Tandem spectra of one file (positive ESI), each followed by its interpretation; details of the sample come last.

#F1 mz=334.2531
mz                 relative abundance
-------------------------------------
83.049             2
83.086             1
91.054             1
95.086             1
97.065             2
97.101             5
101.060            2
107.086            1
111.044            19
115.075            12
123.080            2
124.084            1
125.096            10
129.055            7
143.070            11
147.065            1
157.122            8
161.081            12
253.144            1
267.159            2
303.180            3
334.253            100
Fragments with one fitting formula: 157.122 C9H17O2+, 129.055 C6H9O3+, 125.096 C8H13O+, 123.080 C8H11O+, 115.075 C6H11O2+, 111.044 C6H7O2+, 101.060 C5H9O2+, 97.101 C7H13+, 97.065 C6H9O+, 91.054 C7H7+, 83.086 C6H11+, 83.049 C5H7O+. Formula: undetermined. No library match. RT = 596 s

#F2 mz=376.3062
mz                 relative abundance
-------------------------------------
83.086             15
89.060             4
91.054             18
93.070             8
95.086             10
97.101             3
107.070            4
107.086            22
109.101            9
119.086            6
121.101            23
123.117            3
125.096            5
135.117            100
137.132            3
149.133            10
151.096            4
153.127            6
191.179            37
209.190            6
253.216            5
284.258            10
Likely formula C20H38O5 ([M+NH4]+, ion C20H42NO5+). Estimated probability 0.87. RT = 586 s.
Peak formulas, by exact mass: m/z 83.086 C6H11+; m/z 91.054 C7H7+; m/z 93.070 C7H9+; m/z 95.086 C7H11+; m/z 107.070 C4H11O3+; m/z 107.086 C8H11+; m/z 109.101 C8H13+; m/z 119.086 C9H11+; m/z 121.101 C9H13+; m/z 125.096 C8H13O+; m/z 135.117 C10H15+; m/z 149.133 C11H17+; m/z 151.096 C6H15O4+; m/z 153.127 C10H17O+; m/z 191.179 C14H23+ (C6H19NO5 lost); m/z 284.258 C17H34NO2+ (C3H8O3 lost)

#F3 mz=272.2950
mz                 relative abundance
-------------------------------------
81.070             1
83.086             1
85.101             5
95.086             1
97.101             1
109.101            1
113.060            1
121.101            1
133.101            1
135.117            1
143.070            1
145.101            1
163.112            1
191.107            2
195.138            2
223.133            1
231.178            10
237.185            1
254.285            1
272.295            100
Ion formula probably C17H38NO+. RT = 598 s

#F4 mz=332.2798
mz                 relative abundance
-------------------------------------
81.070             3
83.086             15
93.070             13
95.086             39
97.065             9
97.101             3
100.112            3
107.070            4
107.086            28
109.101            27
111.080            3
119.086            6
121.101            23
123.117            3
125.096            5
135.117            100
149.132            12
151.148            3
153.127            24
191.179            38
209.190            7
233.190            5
Likely formula C18H34O4 ([M+NH4]+, ion C18H38NO4+). Estimated probability 0.89. RT = 578 s.
Chance of each structure for C18H34O4 [M+NH4]+: CC(C)CC(C)(C#CC(C)(CC(C)C)OCCO)OCCO: 29%; something else: 71%
Peak formulas, by exact mass: m/z 83.086 C6H11+; m/z 93.070 C7H9+; m/z 95.086 C7H11+; m/z 97.065 C6H9O+; m/z 107.086 C8H11+; m/z 109.101 C8H13+; m/z 119.086 C9H11+; m/z 121.101 C9H13+; m/z 125.096 C8H13O+; m/z 135.117 C10H15+ (C8H23NO4 lost); m/z 149.132 C11H17+ (C7H21NO4 lost); m/z 153.127 C10H17O+ (C8H21NO3 lost); m/z 233.190 C16H25O+ (C2H13NO3 lost)

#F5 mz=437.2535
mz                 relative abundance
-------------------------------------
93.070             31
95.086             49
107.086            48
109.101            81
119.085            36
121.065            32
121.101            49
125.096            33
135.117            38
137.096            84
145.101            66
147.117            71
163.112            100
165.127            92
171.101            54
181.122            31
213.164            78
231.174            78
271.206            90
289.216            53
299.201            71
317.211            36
Likely formula C24H36O7 ([M+H]+, ion C24H37O7+). Estimated probability 0.72. RT = 610 s.
Peak formulas, by exact mass: m/z 93.070 C7H9+; m/z 95.086 C7H11+; m/z 107.086 C8H11+; m/z 109.101 C8H13+; m/z 119.085 C9H11+; m/z 121.065 C8H9O+; m/z 121.101 C9H13+; m/z 125.096 C8H13O+; m/z 135.117 C10H15+; m/z 137.096 C9H13O+; m/z 145.101 C11H13+; m/z 147.117 C11H15+; m/z 163.112 C11H15O+; m/z 165.127 C11H17O+; m/z 171.101 C9H15O3+; m/z 181.122 C11H17O2+; m/z 213.164 C16H21+; m/z 231.174 C16H23O+; m/z 271.206 C19H27O+ (C5H10O6 lost); m/z 289.216 C19H29O2+ (C5H8O5 lost); m/z 299.201 C20H27O2+ (C4H10O5 lost); m/z 317.211 C20H29O3+ (C4H8O4 lost)

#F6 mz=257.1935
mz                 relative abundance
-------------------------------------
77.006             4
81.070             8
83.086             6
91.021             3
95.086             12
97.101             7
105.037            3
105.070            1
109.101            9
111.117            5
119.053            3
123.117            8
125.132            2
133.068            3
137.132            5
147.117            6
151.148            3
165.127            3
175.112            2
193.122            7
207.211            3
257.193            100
Likely formula C15H28OS ([M+H]+, ion C15H29OS+). Estimated probability 0.88. RT = 608 s.
Peak formulas, by exact mass: m/z 77.006 C2H5OS+ (C13H24 lost); m/z 81.070 C6H9+ (C9H20OS lost); m/z 83.086 C6H11+ (C9H18OS lost); m/z 91.021 C3H7OS+ (C12H22 lost); m/z 95.086 C7H11+ (C8H18OS lost); m/z 97.101 C7H13+ (C8H16OS lost); m/z 105.037 C4H9OS+ (C11H20 lost); m/z 105.070 C8H9+ (C7H20OS lost); m/z 109.101 C8H13+ (C7H16OS lost); m/z 111.117 C8H15+ (C7H14OS lost); m/z 119.053 C5H11OS+ (C10H18 lost); m/z 123.117 C9H15+ (C6H14OS lost); m/z 125.132 C9H17+ (C6H12OS lost); m/z 133.068 C6H13OS+ (C9H16 lost); m/z 137.132 C10H17+ (C5H12OS lost); m/z 151.148 C11H19+ (C4H10OS lost); m/z 165.127 C11H17O+ (C4H12S lost); m/z 207.211 C15H27+ (H2OS lost); m/z 257.193 C15H29OS+ precursor

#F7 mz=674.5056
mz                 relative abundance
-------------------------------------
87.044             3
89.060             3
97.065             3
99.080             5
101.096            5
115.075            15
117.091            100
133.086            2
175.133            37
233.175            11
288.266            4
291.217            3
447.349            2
Likely PPG (11), CC(O)COC(C)COC(C)COC(C)COC(C)COC(C)COC(C)COC(C)COC(C)COC(C)COC(C)CO (C33H68O12, [M+NH4]+). Class: Organooxygen compounds. Estimated probability 0.71. RT = 574 s.
Chance of each structure for C33H68O12 [M+NH4]+: PPG (11), CC(O)COC(C)COC(C)COC(C)COC(C)COC(C)COC(C)COC(C)COC(C)COC(C)COC(C)CO: 71%; something else: 29%
Peak formulas, by exact mass: m/z 99.080 C6H11O+; m/z 101.096 C6H13O+; m/z 115.075 C6H11O2+; m/z 117.091 C6H13O2+; m/z 175.133 C9H19O3+; m/z 233.175 C12H25O4+

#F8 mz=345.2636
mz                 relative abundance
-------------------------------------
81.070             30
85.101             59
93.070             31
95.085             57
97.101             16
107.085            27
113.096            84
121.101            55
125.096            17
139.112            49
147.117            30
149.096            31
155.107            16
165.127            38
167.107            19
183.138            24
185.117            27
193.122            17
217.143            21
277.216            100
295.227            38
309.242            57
A weak lead: FA 18:1;O3 methyl ester, C19H36O5, [M+H]+. Estimated probability 0.54. RT = 607 s.
Peak formulas, by exact mass: m/z 81.070 C6H9+; m/z 85.101 C6H13+; m/z 93.070 C7H9+; m/z 95.085 C7H11+; m/z 97.101 C7H13+; m/z 107.085 C8H11+; m/z 113.096 C7H13O+; m/z 121.101 C9H13+; m/z 125.096 C8H13O+; m/z 139.112 C9H15O+; m/z 147.117 C11H15+ (C8H22O5 lost); m/z 149.096 C10H13O+ (C9H24O4 lost); m/z 155.107 C9H15O2+ (C10H22O3 lost); m/z 165.127 C11H17O+ (C8H20O4 lost); m/z 167.107 C10H15O2+ (C9H22O3 lost); m/z 183.138 C11H19O2+ (C8H18O3 lost); m/z 185.117 C10H17O3+ (C9H20O2 lost); m/z 217.143 C11H21O4+ (C8H16O lost); m/z 277.216 C18H29O2+ (CH8O3 lost); m/z 295.227 C18H31O3+ (CH6O2 lost); m/z 309.242 C19H33O3+ (2 H2O lost)

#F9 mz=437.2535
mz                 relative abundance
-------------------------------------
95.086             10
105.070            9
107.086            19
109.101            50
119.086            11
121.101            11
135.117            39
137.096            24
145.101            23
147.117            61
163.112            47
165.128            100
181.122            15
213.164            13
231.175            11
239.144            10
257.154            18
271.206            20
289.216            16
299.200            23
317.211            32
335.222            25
Likely formula C24H36O7 ([M+H]+, ion C24H37O7+). Estimated probability 0.72. RT = 582 s.
Peak formulas, by exact mass: m/z 95.086 C7H11+; m/z 105.070 C8H9+; m/z 107.086 C8H11+; m/z 109.101 C8H13+; m/z 119.086 C9H11+; m/z 121.101 C9H13+; m/z 135.117 C10H15+; m/z 137.096 C9H13O+; m/z 145.101 C11H13+; m/z 147.117 C11H15+; m/z 163.112 C11H15O+; m/z 165.128 C11H17O+; m/z 181.122 C11H17O2+; m/z 213.164 C16H21+; m/z 231.175 C16H23O+; m/z 239.144 C17H19O+ (C7H18O6 lost); m/z 257.154 C17H21O2+ (C7H16O5 lost); m/z 271.206 C19H27O+ (C5H10O6 lost); m/z 289.216 C19H29O2+ (C5H8O5 lost); m/z 299.200 C20H27O2+ (C4H10O5 lost); m/z 317.211 C20H29O3+ (C4H8O4 lost); m/z 335.222 C20H31O4+ (C4H6O3 lost)

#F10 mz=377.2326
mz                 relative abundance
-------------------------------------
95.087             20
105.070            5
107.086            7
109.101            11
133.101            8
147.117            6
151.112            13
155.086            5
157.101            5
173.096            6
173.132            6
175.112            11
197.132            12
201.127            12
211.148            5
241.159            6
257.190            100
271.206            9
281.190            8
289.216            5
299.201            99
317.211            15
Likely formula C22H32O5 ([M+H]+, ion C22H33O5+). Estimated probability 0.85. RT = 600 s.
Peak formulas, by exact mass: m/z 105.070 C8H9+; m/z 107.086 C8H11+; m/z 109.101 C8H13+; m/z 133.101 C10H13+; m/z 147.117 C11H15+; m/z 151.112 C10H15O+; m/z 155.086 C12H11+; m/z 157.101 C12H13+; m/z 173.096 C12H13O+; m/z 173.132 C13H17+; m/z 175.112 C12H15O+; m/z 197.132 C15H17+ (C7H16O5 lost); m/z 201.127 C14H17O+ (C8H16O4 lost); m/z 211.148 C16H19+ (C6H14O5 lost); m/z 241.159 C17H21O+ (C5H12O4 lost); m/z 257.190 C18H25O+ (C4H8O4 lost); m/z 271.206 C19H27O+ (C3H6O4 lost); m/z 281.190 C20H25O+ (C2H8O4 lost); m/z 289.216 C19H29O2+ (C3H4O3 lost); m/z 299.201 C20H27O2+ (C2H6O3 lost); m/z 317.211 C20H29O3+ (C2H4O2 lost)

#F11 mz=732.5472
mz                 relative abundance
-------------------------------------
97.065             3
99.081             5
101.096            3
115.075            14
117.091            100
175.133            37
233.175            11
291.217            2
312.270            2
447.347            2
Likely PPG (12), CC(O)COC(C)COC(C)COC(C)COC(C)COC(C)COC(C)COC(C)COC(C)COC(C)COC(C)COC(C)CO (C36H74O13, [M+NH4]+). Class: Organooxygen compounds. Estimated probability 0.89. RT = 592 s.
Chance of each structure for C36H74O13 [M+NH4]+: PPG (12), CC(O)COC(C)COC(C)COC(C)COC(C)COC(C)COC(C)COC(C)COC(C)COC(C)COC(C)COC(C)CO: 89%; something else: 11%
Peak formulas, by exact mass: m/z 99.081 C6H11O+; m/z 115.075 C6H11O2+; m/z 117.091 C6H13O2+; m/z 175.133 C9H19O3+; m/z 233.175 C12H25O4+

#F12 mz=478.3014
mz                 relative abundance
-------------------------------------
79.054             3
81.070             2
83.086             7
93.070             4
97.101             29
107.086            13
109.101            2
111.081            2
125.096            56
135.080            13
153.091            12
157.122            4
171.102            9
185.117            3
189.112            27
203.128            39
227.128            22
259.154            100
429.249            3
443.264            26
Ion formula probably C23H44NO9+. RT = 602 s.
Peak formulas, by exact mass: m/z 83.086 C6H11+; m/z 97.101 C7H13+; m/z 107.086 C8H11+; m/z 125.096 C8H13O+; m/z 135.080 C9H11O+; m/z 153.091 C9H13O2+; m/z 171.102 C9H15O3+; m/z 189.112 C9H17O4+; m/z 203.128 C10H19O4+; m/z 227.128 C12H19O4+; m/z 259.154 C13H23O5+; m/z 443.264 C23H39O8+ (H2O + NH3 lost)

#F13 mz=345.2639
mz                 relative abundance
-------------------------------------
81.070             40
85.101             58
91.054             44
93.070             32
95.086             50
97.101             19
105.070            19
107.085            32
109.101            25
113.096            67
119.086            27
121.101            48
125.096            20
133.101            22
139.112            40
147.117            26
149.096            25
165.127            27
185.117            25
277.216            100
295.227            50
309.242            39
A weak lead: FA 18:1;O3 methyl ester, C19H36O5, [M+H]+. Estimated probability 0.53. RT = 580 s.
Peak formulas, by exact mass: m/z 81.070 C6H9+; m/z 85.101 C6H13+; m/z 91.054 C7H7+; m/z 93.070 C7H9+; m/z 95.086 C7H11+; m/z 97.101 C7H13+; m/z 105.070 C8H9+; m/z 107.085 C8H11+; m/z 109.101 C8H13+; m/z 113.096 C7H13O+; m/z 119.086 C9H11+; m/z 121.101 C9H13+; m/z 125.096 C8H13O+; m/z 133.101 C10H13+; m/z 139.112 C9H15O+; m/z 147.117 C11H15+ (C8H22O5 lost); m/z 149.096 C10H13O+ (C9H24O4 lost); m/z 165.127 C11H17O+ (C8H20O4 lost); m/z 185.117 C10H17O3+ (C9H20O2 lost); m/z 277.216 C18H29O2+ (CH8O3 lost); m/z 295.227 C18H31O3+ (CH6O2 lost); m/z 309.242 C19H33O3+ (2 H2O lost)

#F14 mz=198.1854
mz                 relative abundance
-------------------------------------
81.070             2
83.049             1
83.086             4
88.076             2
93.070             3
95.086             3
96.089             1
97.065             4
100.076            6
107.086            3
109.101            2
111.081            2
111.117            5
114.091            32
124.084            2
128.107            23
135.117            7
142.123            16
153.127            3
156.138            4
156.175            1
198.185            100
A weak lead: FA 10:1 amide of dimethylamine, C12H23NO, [M+H]+. Estimated probability 0.55. RT = 577 s.
Peak formulas, by exact mass: m/z 81.070 C6H9+ (C6H15NO lost); m/z 83.049 C5H7O+ (C7H17N lost); m/z 83.086 C6H11+ (C6H13NO lost); m/z 88.076 C4H10NO+ (C8H14 lost); m/z 93.070 C7H9+ (C5H15NO lost); m/z 95.086 C7H11+ (C5H13NO lost); m/z 97.065 C6H9O+ (C6H15N lost); m/z 100.076 C5H10NO+ (C7H14 lost); m/z 107.086 C8H11+ (C4H13NO lost); m/z 109.101 C8H13+ (C4H11NO lost); m/z 111.081 C7H11O+ (C5H13N lost); m/z 111.117 C8H15+ (C4H9NO lost); m/z 114.091 C6H12NO+ (C6H12 lost); m/z 128.107 C7H14NO+ (C5H10 lost); m/z 135.117 C10H15+ (C2H9NO lost); m/z 142.123 C8H16NO+ (C4H8 lost); m/z 153.127 C10H17O+ (C2H7N lost); m/z 156.138 C9H18NO+ (C3H6 lost); m/z 156.175 C10H22N+ (C2H2O lost); m/z 198.185 C12H24NO+ precursor

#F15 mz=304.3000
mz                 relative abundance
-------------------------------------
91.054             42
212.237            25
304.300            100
[M]+ of C21H38N: Benzododecinium, CCCCCCCCCCCC[N+](C)(C)Cc1ccccc1, or an isomer much like it. Class: Benzene and substituted derivatives. Estimated probability 0.97. RT = 609 s.
Chance of each structure for C21H38N [M]+: Benzododecinium, CCCCCCCCCCCC[N+](C)(C)Cc1ccccc1: 97%; something else: 3%
Peak formulas, by exact mass: m/z 91.054 C7H7+; m/z 212.237 C14H30N+ (C7H8 lost); m/z 304.300 C21H38N+ precursor

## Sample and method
Source given for the study: environmental samples
Acquired on: Q Exactive
Preparation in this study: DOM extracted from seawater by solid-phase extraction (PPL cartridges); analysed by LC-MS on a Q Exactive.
Sample: setting: coral reef; material: coral reef seawater dissolved organic matter; extract: solid-phase extraction (PPL); method: Q Exactive LC-MS
Project: DOM - Curacao Coral Reef
MassIVE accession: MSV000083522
